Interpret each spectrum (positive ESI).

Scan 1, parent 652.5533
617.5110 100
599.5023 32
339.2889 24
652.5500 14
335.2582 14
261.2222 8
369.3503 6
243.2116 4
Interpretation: Ion formula probably C39H74NO6+. Observed at 357 s.

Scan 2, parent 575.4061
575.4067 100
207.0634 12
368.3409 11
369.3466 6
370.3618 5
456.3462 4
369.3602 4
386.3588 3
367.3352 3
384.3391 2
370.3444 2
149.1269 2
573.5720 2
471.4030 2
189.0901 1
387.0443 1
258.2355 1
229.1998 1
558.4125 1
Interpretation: Ion formula probably C36H56NaO4+. This ion alone may not settle the call. Confidence 0.76. Observed at 340 s.

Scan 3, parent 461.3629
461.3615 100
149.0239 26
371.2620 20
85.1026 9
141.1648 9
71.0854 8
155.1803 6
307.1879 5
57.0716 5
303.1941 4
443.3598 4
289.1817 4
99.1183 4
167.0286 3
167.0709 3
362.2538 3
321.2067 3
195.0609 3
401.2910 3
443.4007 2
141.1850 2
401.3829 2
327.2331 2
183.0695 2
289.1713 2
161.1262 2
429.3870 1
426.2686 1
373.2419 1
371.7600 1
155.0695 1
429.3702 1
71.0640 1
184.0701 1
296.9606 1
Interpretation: Fragments with one fitting formula: 155.1803 C11H23+, 71.0854 C5H11+. Formula: undetermined. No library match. Observed at 347 s.

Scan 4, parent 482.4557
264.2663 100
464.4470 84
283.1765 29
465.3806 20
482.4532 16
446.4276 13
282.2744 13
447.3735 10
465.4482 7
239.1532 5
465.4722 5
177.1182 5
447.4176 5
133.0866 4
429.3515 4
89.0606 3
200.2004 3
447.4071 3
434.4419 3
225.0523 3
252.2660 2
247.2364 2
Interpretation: Neutral losses: H2O to 464.4470. Ion formula C30H60NO3+; adduct and structure open. This scan alone may not settle the call. Observed at 334 s.

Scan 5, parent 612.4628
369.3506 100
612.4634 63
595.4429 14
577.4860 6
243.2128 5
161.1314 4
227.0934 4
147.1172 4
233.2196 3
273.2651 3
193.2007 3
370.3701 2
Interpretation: C38H62NO5+; most likely C38H58O5 as [M+NH4]+. No structure assigned. Class: Steroids and steroid derivatives. Confidence 0.90. Observed at 370 s.
Ranked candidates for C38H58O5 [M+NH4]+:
COc1cc(CC(=O)OC2CCC3(C)C(=CCC4C3CCC3(C)C(C(C)CCCC(C)C)CCC43)C2)cc(OC)c1OC: 0.44
CCCCCCCCC1CCC2C3CC=C4CC(OC(=O)Cc5cc(OC)c(OC)c(OC)c5)CCC4(C)C3CCC12C: 0.14
COc1cc(CCC(=O)OC2CCC3(C)C(=CCC4C3CCC3(C)C(C(C)CCCC(C)C)CCC43)C2)cc(OC)c1O (in silico): 0.03
not listed: 0.39

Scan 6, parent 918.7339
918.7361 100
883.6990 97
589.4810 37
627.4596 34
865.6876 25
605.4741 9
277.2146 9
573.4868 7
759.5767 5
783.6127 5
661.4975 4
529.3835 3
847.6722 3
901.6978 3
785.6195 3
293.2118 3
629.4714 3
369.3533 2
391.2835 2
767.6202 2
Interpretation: Neutral losses: H2O + NH3 to 883.6990. Ion formula probably C55H100NO9+. Observed at 432 s.

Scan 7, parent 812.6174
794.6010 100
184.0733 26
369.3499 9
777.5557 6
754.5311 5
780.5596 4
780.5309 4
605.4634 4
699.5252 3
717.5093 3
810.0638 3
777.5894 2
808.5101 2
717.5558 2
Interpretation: Probably PC 38:3, C46H86NO8P, as [M+H]+. This scan alone may not settle the call. Confidence 0.80. Observed at 340 s.

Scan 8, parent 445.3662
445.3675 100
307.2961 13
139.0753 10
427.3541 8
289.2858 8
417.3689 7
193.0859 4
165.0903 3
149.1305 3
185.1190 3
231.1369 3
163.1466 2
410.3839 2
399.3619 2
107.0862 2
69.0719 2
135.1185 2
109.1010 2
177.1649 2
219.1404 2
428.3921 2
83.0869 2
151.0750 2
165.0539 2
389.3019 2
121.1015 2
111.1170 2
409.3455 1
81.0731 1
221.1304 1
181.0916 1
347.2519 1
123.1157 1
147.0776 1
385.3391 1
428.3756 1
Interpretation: Neutral losses: 2 H2O to 409.3455, CH2O2 to 399.3619. Ion formula C29H49O3+; adduct and structure open. This scan alone may not settle the call. Observed at 411 s.

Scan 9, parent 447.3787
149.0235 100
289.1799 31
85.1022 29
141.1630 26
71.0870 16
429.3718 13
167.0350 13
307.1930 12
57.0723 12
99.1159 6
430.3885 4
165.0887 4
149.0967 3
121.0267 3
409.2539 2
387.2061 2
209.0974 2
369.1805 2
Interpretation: Fragments with one fitting formula: 141.1630 C10H21+, 99.1159 C7H15+, 85.1022 C6H13+. Formula: undetermined. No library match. Observed at 337 s.

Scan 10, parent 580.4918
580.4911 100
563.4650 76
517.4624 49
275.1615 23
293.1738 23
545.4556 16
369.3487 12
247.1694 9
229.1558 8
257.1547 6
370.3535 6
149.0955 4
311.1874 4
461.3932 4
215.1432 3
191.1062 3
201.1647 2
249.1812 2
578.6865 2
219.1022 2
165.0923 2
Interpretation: Neutral losses: NH3 to 563.4650, H2O + NH3 to 545.4556. C35H66NO5+; most likely C35H62O5 as [M+NH4]+. No structure assigned. Confidence 0.87. Observed at 411 s.

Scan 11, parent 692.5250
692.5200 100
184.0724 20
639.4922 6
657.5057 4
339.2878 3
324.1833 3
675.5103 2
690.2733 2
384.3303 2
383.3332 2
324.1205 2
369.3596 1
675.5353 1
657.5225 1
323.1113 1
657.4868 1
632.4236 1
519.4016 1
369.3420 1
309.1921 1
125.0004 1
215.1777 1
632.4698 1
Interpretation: Probably PC 29:0, C37H74NO8P, as [M+H]+. This scan alone may not settle the call. Confidence 0.71. Observed at 338 s.

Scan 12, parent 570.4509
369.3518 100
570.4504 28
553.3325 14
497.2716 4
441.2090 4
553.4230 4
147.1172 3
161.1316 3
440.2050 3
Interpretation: Ion formula probably C36H60NO4+. Class: Steroids and steroid derivatives. Confidence 0.77. Observed at 339 s.

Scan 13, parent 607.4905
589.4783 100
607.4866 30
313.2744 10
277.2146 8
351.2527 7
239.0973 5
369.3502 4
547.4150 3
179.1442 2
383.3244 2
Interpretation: Ion formula C37H67O6+; adduct and structure open. This ion alone may not settle the call. Observed at 362 s.

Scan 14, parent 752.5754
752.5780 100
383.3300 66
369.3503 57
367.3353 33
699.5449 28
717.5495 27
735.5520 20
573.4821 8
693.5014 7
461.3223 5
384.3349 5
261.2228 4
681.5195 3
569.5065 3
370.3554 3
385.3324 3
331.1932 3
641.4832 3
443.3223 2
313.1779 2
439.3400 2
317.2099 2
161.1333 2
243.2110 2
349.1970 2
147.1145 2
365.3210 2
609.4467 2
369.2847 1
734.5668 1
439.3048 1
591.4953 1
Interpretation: Neutral losses: NH3 to 735.5520, C3H9N to 693.5014. Formula: undetermined. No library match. Observed at 366 s.

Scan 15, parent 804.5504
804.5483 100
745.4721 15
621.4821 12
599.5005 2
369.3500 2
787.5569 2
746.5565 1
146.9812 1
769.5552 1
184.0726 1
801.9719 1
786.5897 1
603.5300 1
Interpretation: Ion formula C44H80NNaO8P+; adduct and structure open. Observed at 358 s.

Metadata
Species: Rattus norvegicus
Study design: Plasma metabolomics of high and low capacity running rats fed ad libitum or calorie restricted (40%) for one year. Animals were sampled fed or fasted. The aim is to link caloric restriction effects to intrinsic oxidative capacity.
Method: reversed phase LC-QTOF
Time: 52 weeks of diet
Genotype: high capacity runner
Material: plasma
Feeding state: Fed
Treatment: ad libitum feeding
Data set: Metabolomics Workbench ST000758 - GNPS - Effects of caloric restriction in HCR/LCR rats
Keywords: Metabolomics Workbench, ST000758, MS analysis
